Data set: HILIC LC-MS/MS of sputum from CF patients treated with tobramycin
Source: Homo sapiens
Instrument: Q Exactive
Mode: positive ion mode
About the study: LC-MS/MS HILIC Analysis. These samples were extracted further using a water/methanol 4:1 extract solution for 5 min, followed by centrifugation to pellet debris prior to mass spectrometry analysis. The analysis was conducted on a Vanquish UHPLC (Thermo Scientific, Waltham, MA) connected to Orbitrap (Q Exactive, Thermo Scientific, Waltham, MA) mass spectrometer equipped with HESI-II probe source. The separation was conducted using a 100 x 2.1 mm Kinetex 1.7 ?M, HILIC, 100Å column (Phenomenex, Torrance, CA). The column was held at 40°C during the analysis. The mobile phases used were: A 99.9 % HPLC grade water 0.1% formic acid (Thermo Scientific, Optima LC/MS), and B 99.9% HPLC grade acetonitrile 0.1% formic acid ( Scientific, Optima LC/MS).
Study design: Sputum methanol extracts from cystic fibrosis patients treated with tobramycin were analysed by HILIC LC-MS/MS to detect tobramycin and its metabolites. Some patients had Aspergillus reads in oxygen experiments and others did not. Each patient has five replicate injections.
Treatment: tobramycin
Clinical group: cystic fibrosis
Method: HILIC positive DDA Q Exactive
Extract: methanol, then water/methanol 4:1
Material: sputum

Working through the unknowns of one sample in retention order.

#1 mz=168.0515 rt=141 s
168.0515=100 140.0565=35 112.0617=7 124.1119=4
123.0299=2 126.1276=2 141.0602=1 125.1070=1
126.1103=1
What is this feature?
Likely 8-Hydroxy-guanine, Nc1nc(=O)c2[nH]c(=O)[nH]c2[nH]1 (C5H5N5O2, [M+H]+). Likely class: Imidazopyrimidines.
Structure candidates for C5H5N5O2 [M+H]+, most likely first: 0.86 8-Hydroxy-guanine, Nc1nc(=O)c2[nH]c(=O)[nH]c2[nH]1; 0.14 not listed
Assigned peaks: 168.0515: C5H6N5O2+ precursor; 123.0299: C4H3N4O+ (CH3NO lost)

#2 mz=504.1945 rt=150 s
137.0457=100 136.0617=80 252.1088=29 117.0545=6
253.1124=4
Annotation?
Fragments with one fitting formula: 137.0457 C5H5N4O+, 136.0617 C5H6N5+, 117.0545 C5H9O3+. Commonly read as 136.0617 (protonated adenine), though other structures fit. Candidate ion formulas, none certain: C20H34N5O6S2+ 0.32.

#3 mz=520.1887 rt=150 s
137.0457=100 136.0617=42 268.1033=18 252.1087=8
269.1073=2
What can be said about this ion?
Candidate ion formulas, none certain: C19H30N5O12+ 0.51. The first would be C19H29N5O12 as [M+H]+. Under C19H30N5O12+: fragment formulas: 137.0457 C5H5N4O+, 136.0617 C5H6N5+.

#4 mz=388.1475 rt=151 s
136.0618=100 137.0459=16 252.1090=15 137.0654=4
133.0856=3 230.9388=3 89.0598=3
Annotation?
Fragments with one fitting formula: 137.0459 C5H5N4O+, 136.0618 C5H6N5+. Commonly read as 136.0618 (protonated adenine), though other structures fit.

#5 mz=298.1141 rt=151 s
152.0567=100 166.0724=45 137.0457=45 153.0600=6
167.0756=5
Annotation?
Ion formula probably C11H16N5O5+.
Assigned peaks: 166.0724: C6H8N5O+; 152.0567: C5H6N5O+; 137.0457: C5H5N4O+

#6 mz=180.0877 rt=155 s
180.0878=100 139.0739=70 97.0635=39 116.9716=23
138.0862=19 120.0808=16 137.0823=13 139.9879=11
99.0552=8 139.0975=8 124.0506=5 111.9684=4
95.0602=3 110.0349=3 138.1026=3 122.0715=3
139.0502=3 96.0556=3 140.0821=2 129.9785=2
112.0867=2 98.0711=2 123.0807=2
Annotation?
Mass differences fit HNCO to 137.0823. Fragments with one fitting formula: 137.0823 C6H9N4+, 124.0506 C5H6N3O+, 120.0808 C8H10N+, 99.0552 C4H7N2O+. Commonly read as 120.0808 (phenylalanine immonium), though other structures fit.

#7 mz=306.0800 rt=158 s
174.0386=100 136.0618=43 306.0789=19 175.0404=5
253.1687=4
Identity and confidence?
Ion formula probably C10H13N5NaO5+. A better scan would help confirm this.
Structure candidates for C10H13N5O5 [M+Na]+, most likely first: 0.31 Guanosine, Nc1nc2c(ncn2C2OC(CO)C(O)C2O)c(=O)[nH]1; 0.69 not listed
Assigned peaks: 306.0789: C10H13N5NaO5+ precursor; 174.0386: C5H5N5NaO+; 136.0618: C5H6N5+

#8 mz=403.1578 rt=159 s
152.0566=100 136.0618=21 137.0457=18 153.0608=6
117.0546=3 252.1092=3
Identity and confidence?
Fragments with one fitting formula: 137.0457 C5H5N4O+, 136.0618 C5H6N5+. Commonly read as 136.0618 (protonated adenine), though other structures fit.

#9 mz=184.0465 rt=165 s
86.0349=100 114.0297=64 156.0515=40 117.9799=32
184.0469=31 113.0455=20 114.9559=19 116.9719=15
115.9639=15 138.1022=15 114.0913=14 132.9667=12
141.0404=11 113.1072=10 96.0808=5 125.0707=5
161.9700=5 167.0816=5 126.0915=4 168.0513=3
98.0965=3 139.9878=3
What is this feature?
Likely Spiroiminodihydantoin, NC1=NC2(NC(=O)NC2=O)C(=O)N1 (C5H5N5O3, [M+H]+).
Structure candidates for C5H5N5O3 [M+H]+, most likely first: 0.71 Spiroiminodihydantoin, NC1=NC2(NC(=O)NC2=O)C(=O)N1; 0.03 2-amino-8-hydroperoxy-1,7-dihydropurin-6-one, Nc1nc2nc(OO)[nH]c2c(=O)[nH]1; 0.26 not listed
Assigned peaks: 184.0469: C5H6N5O3+ precursor; 141.0404: C4H5N4O2+ (HNCO lost); 114.0297: C3H4N3O2+ (C2H2N2O lost)

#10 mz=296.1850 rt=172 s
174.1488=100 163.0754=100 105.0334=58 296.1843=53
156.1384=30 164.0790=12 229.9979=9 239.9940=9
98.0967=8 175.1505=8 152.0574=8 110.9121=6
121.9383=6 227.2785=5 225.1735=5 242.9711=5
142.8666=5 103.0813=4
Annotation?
Fragments with one fitting formula: 174.1488 C9H20NO2+, 156.1384 C9H18NO+, 98.0967 C6H12N+. Candidate ion formulas, none certain: C16H26NO4+ 0.39.

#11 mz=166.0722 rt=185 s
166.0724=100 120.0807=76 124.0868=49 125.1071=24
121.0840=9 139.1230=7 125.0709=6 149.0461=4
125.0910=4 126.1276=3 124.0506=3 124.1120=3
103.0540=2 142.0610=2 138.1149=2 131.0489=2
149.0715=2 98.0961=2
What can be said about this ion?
Ion formula probably C6H8N5O+. Much of the strong signal is not assigned to this ion.

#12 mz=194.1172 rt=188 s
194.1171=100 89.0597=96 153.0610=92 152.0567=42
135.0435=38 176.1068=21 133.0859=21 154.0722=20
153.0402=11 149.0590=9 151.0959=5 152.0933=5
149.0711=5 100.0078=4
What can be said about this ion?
Ion formula C11H16NO2+; adduct and structure open.

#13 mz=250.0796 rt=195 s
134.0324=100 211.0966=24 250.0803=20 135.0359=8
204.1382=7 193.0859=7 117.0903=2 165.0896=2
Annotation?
Tentatively Deoxycytidine, N=c1ccn(C2CC(O)C(CO)O2)c(O)n1 (C9H13N3O4, [M+Na]+).
Structure candidates for C9H13N3O4 [M+Na]+, most likely first: 0.62 Deoxycytidine, N=c1ccn(C2CC(O)C(CO)O2)c(O)n1; 0.04 CC1OC(n2ccc(N)nc2=O)C(O)C1O; 0.34 not listed
Assigned peaks: 250.0803: C9H13N3NaO4+ precursor; 134.0324: C4H5N3NaO+

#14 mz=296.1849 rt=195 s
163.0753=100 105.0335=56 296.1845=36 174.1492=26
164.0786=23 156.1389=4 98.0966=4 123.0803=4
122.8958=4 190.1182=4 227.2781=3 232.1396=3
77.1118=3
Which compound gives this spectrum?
Fragments with one fitting formula: 174.1492 C9H20NO2+. Candidate ion formulas, none certain: C16H26NO4+ 0.32.

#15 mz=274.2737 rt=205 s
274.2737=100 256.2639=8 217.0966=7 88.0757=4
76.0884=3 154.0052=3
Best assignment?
Ion formula C16H36NO2+; adduct and structure open.

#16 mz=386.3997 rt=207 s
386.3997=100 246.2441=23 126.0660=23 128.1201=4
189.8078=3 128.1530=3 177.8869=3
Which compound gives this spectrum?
Ion formula C24H52NO2+; adduct and structure open. A better scan would help confirm this.
